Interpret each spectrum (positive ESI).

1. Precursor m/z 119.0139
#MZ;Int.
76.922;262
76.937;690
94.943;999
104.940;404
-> Reads as inorganic or metal-containing ion. A better scan would help confirm this. Retention 11.6 min.

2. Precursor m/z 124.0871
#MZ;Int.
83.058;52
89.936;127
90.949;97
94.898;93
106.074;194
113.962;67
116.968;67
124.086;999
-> Composition C6H10N3+; not identified further. A better scan would help confirm this. Retention 11.7 min.

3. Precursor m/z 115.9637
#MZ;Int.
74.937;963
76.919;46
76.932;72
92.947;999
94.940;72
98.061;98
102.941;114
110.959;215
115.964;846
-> Reads as inorganic or metal-containing ion. Retention 12.1 min.

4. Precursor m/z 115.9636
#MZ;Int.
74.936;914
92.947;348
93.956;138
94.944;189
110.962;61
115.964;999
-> Reads as inorganic or metal-containing ion. Retention 12.1 min.

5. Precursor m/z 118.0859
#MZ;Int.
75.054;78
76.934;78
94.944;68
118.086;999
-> Best ion formula, uncertain: C5H12NO2+. Retention 12.3 min.

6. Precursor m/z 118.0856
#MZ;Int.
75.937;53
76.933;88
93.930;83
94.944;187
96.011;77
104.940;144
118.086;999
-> Composition C5H12NO2+; not identified further. A better scan would help confirm this. Retention 11.7 min.

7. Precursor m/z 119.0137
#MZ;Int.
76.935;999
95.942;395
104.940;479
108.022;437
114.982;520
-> Reads as inorganic or metal-containing ion. A better scan would help confirm this. Retention 11.6 min.

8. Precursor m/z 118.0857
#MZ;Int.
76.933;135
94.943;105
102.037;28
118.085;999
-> Best ion formula, uncertain: C5H12NO2+. Retention 11.7 min.

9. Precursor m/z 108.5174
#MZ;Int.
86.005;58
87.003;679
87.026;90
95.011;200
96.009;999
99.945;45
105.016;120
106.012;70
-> No confident match or formula. Retention 11.6 min.

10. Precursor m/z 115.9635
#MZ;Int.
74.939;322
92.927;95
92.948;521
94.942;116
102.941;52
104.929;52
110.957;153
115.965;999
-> Reads as inorganic or metal-containing ion. Retention 12.2 min.

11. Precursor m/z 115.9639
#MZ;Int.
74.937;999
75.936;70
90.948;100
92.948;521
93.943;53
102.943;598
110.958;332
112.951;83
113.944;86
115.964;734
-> Reads as inorganic or metal-containing ion. Retention 12.1 min.

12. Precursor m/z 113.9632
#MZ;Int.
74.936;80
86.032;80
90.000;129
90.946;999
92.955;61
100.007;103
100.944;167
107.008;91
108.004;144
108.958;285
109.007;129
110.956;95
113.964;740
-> Reads as inorganic or metal-containing ion. Retention 11.6 min.

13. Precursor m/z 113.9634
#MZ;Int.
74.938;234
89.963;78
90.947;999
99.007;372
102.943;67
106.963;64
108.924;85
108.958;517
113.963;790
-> Reads as inorganic or metal-containing ion. Retention 11.6 min.

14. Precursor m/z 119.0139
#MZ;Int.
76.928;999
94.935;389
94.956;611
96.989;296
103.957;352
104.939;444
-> Reads as inorganic or metal-containing ion. A better scan would help confirm this. Retention 11.6 min.

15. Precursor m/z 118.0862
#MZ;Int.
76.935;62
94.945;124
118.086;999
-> Composition C5H12NO2+; not identified further. A better scan would help confirm this. Retention 12.2 min.

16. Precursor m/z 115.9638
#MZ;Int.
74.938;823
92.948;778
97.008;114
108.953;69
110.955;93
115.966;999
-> Reads as inorganic or metal-containing ion. Retention 12.2 min.

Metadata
Species: Escherichia coli
MS platform: maXis 4G
Preparation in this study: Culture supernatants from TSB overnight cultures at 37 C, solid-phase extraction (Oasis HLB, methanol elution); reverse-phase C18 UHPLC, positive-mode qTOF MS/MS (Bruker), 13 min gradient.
Run details: medium: tryptic soy broth; extract: solid-phase extraction, methanol eluate; material: culture supernatant
Study: AMG Bloom Attack
Repository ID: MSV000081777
